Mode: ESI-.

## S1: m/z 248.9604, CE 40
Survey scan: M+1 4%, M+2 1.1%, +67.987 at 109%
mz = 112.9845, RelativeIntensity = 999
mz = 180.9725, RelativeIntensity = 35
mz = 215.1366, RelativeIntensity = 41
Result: Likely salt cluster ion: C4O4F6Na-. (p = 0.97). Elutes at 471 s.

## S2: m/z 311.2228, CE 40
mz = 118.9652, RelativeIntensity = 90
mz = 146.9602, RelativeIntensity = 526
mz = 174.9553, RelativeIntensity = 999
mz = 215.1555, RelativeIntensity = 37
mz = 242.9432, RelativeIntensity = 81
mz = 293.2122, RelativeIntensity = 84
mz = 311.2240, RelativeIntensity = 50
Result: The ion is C18H31O4-. This ion alone may not settle the call. Much of the strong signal is not assigned to this ion. The spectrum may be mixed. Elutes at 472 s.

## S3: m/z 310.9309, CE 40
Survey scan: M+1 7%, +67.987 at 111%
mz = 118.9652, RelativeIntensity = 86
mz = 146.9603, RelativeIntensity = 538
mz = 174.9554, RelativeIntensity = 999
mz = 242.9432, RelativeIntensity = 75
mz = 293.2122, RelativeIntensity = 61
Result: Reads as inorganic or metal-containing ion. (p = 0.80). Elutes at 472 s.

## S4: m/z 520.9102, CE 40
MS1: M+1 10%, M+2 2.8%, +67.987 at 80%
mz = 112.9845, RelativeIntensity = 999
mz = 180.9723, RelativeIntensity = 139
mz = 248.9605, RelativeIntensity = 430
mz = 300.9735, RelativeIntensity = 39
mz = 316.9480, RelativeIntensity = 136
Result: Reads as inorganic or metal-containing ion. (p = 0.80). Elutes at 473 s.

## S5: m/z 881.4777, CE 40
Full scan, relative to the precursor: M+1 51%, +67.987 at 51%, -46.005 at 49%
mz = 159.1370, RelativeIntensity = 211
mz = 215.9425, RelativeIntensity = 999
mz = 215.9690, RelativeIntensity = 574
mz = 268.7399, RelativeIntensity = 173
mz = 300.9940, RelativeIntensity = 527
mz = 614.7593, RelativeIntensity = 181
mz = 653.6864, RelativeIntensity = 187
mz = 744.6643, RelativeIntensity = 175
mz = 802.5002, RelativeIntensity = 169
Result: Ion formula probably C44H73F3O12P-. This ion alone may not settle the call. (p = 0.66). Elutes at 473 s.
Peak formulas, by exact mass: 215.9425 C4F3O5P-•; 159.1370 C9H19O2-

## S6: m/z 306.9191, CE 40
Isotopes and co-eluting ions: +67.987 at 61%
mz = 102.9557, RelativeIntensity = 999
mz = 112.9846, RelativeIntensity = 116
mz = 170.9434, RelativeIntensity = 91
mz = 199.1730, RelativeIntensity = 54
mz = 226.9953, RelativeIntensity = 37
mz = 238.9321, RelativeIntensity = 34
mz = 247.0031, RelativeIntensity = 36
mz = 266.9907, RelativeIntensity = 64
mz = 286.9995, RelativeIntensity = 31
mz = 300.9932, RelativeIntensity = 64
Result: Reads as inorganic or metal-containing ion. (p = 0.80). Elutes at 473 s.

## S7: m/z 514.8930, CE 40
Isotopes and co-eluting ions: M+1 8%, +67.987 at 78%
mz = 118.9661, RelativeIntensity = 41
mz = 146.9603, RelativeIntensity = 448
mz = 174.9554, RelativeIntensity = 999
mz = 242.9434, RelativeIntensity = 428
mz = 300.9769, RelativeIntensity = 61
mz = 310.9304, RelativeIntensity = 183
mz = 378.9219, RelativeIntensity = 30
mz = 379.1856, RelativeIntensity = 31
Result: Reads as inorganic or metal-containing ion. A better scan would help confirm this. (p = 0.78). Elutes at 474 s.

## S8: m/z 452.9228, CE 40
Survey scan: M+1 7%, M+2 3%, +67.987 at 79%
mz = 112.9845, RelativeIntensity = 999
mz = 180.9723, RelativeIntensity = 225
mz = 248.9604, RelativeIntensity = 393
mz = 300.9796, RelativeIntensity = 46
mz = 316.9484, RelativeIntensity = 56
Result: Reads as inorganic or metal-containing ion. (p = 0.80). Elutes at 474 s.

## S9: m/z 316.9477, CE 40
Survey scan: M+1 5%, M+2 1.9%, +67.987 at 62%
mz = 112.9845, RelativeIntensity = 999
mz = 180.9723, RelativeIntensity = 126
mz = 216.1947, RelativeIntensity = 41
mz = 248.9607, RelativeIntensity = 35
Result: Likely salt cluster ion: C5HO6F6Na2-. (p = 0.95). Elutes at 475 s.

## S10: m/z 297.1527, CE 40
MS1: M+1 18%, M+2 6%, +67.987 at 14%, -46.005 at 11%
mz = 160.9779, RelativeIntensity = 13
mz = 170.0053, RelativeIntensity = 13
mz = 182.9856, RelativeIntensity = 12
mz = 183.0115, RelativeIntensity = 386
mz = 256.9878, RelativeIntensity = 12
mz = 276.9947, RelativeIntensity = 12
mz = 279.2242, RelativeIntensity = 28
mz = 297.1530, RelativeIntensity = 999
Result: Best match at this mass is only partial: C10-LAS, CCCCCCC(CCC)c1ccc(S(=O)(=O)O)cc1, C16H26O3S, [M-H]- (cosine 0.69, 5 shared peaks). Formula candidates: C16H25O3S-, score 0.33. Elutes at 475 s.

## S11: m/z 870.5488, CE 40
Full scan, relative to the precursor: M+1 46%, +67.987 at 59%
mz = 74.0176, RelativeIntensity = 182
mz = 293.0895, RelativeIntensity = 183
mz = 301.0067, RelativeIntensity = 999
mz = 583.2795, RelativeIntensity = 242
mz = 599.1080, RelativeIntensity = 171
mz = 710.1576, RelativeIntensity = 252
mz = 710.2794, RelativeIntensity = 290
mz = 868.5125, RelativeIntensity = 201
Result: Ion formula probably C44H82NNaO12P-. This ion alone may not settle the call. (p = 0.57). Elutes at 476 s.
Peak formulas, by exact mass: 583.2795 C24H49NaO12P-; 301.0067 C9H11NaO8P-; 293.0895 C13H19NaO4P-

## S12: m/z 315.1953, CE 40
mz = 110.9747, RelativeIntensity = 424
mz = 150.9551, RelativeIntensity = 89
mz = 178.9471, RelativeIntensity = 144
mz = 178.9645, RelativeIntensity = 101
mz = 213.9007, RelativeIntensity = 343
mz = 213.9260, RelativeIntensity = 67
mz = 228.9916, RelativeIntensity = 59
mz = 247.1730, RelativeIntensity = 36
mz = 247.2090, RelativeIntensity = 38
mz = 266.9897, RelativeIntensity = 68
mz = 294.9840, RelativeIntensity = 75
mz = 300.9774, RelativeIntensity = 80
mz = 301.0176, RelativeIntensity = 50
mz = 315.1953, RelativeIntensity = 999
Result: Ion formula probably C20H27O3-. A better scan would help confirm this. The spectrum may be mixed. Elutes at 476 s.

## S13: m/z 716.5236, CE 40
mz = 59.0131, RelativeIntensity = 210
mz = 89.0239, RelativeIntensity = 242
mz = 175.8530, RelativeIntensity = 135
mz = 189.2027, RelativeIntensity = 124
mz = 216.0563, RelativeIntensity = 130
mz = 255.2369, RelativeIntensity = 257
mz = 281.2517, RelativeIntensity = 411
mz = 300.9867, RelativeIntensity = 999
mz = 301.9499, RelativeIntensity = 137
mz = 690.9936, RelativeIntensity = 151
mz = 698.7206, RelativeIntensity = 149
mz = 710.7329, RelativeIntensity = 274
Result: Ion formula probably C39H75NO8P-. The spectrum may be mixed. Elutes at 477 s.

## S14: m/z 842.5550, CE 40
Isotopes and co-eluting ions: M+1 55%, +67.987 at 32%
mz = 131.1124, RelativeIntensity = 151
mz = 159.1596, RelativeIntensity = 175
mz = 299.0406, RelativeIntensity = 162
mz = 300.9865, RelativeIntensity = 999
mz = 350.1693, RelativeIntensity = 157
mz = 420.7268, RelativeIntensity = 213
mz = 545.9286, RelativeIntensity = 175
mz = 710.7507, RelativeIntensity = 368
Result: Ion formula probably C45H81NO11P-. Elutes at 477 s.

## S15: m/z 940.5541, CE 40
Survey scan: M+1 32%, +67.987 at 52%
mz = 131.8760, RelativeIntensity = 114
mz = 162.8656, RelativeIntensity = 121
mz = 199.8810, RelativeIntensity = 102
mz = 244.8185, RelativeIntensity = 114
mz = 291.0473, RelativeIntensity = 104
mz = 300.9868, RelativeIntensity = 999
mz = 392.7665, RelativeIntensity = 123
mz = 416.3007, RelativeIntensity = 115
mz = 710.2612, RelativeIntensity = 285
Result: Ion formula probably C47H82F3NO12P-. This ion alone may not settle the call. (p = 0.69). Elutes at 477 s.

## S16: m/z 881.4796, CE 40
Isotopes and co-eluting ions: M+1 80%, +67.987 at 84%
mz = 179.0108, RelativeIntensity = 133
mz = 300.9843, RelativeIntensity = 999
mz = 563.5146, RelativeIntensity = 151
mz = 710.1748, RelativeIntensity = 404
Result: Ion formula probably C44H73F3O12P-. Elutes at 477 s.

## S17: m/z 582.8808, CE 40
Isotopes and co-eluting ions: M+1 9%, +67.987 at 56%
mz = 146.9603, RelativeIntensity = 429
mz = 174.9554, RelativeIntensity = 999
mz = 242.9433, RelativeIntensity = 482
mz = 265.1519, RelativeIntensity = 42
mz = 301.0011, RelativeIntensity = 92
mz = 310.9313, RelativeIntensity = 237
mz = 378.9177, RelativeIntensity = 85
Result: Reads as inorganic or metal-containing ion. (p = 0.80). Elutes at 477 s.

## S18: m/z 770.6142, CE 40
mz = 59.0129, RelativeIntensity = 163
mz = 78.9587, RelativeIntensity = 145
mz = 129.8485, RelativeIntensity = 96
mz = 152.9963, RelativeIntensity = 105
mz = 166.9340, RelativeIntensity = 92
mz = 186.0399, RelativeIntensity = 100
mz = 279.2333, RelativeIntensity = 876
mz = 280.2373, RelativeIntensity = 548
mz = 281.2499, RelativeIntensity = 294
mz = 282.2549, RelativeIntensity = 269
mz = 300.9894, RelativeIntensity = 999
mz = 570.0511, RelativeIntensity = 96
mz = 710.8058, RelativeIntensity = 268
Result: Ion formula probably C44H84NO9-. A better scan would help confirm this. The spectrum may be mixed. Elutes at 478 s.

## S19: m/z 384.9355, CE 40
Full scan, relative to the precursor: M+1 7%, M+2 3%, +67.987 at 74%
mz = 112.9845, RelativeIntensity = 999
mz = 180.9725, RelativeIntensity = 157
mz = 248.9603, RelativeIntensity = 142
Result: Likely salt cluster ion: C6O6F9Na2-. (p = 0.96). Elutes at 478 s.

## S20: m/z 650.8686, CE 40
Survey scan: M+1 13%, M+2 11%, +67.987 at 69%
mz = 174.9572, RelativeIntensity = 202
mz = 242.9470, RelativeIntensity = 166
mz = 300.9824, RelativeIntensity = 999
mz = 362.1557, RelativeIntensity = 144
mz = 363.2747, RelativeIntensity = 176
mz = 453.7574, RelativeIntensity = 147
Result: Reads as inorganic or metal-containing ion. (p = 0.65). Elutes at 478 s.

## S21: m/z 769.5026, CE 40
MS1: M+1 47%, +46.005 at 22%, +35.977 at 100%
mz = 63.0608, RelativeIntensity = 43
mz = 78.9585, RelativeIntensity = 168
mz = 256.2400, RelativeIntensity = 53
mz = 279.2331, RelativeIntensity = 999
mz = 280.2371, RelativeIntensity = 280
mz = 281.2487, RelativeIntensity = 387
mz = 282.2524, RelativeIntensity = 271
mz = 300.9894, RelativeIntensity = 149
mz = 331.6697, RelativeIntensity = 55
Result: The ion is C42H74O10P-. Elutes at 478 s.

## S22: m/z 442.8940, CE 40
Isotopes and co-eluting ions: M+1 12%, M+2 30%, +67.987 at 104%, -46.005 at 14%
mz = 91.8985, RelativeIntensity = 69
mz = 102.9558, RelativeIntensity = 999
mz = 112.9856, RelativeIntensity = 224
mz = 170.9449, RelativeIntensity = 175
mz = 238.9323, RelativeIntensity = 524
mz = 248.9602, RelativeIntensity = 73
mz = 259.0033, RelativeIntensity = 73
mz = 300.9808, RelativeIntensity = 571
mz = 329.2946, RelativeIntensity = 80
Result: Reads as inorganic or metal-containing ion. (p = 0.80). Elutes at 478 s.

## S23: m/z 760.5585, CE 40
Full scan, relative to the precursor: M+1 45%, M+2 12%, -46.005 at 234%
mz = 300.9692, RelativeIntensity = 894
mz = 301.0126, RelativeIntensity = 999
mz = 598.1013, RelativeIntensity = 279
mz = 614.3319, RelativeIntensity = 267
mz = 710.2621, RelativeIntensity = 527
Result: Ion formula probably C41H78NO11-. This ion alone may not settle the call. Elutes at 478 s.

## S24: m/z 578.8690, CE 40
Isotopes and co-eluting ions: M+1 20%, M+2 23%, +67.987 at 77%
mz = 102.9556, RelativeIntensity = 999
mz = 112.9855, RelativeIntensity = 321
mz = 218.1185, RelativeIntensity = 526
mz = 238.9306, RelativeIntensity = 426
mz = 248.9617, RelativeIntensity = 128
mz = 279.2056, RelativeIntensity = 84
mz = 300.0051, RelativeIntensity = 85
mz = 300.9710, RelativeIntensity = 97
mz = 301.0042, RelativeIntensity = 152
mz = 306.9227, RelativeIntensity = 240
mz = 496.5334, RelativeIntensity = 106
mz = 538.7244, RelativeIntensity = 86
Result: Reads as inorganic or metal-containing ion. (p = 0.80). Elutes at 479 s.

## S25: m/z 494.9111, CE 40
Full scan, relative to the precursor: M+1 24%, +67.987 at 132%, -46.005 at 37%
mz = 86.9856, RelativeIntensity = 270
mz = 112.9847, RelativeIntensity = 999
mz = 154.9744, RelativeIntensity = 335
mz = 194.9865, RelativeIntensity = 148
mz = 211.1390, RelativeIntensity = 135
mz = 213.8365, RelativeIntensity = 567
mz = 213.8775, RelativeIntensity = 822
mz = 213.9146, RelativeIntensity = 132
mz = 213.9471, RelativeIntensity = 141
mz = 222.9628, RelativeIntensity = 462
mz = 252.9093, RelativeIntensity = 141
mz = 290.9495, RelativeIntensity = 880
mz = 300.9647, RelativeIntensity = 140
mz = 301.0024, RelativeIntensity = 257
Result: Reads as inorganic or metal-containing ion. (p = 0.65). Elutes at 479 s.

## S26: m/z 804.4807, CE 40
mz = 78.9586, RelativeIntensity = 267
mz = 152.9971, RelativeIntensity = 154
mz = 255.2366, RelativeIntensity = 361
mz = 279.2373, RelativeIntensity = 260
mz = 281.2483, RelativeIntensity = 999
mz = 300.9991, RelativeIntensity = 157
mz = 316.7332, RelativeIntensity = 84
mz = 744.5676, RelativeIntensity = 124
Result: Ion formula probably C42H72NNaO10P-. This ion alone may not settle the call. The spectrum may be mixed. Elutes at 479 s.

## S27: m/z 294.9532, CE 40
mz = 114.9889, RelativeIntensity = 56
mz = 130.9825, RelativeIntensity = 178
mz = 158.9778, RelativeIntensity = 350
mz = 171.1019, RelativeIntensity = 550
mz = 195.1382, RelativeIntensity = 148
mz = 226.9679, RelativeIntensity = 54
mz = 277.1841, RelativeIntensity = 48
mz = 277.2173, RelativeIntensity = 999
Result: Reads as inorganic or metal-containing ion. A better scan would help confirm this. (p = 0.78) The spectrum may be mixed. Elutes at 479 s.

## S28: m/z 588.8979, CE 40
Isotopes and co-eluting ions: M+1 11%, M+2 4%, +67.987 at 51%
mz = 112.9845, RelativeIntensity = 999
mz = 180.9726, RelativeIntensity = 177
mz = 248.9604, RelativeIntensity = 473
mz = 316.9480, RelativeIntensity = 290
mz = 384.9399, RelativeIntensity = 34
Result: Reads as inorganic or metal-containing ion. (p = 0.80). Elutes at 480 s.

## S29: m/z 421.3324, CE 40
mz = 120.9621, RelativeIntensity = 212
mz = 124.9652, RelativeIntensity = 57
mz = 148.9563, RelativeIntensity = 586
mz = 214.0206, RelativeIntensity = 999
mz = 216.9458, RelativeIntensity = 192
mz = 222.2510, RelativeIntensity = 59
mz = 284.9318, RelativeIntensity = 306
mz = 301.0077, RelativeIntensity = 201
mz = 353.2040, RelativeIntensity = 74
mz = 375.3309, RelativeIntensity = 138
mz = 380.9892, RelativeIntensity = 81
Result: Ion formula probably C26H45O4-. Much of the strong signal is not assigned to this ion. The spectrum may be mixed. Elutes at 480 s.

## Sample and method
Organism: Triticum aestivum
MS platform: Thermo Q Exactive HF-X Orbitrap
Material: grain
Extract: 80% methanol
Method: negative polarity, C18
Strain: Zhengmai 7698
Run details: cultivar: ZM7698; sample source: wheat grains
Data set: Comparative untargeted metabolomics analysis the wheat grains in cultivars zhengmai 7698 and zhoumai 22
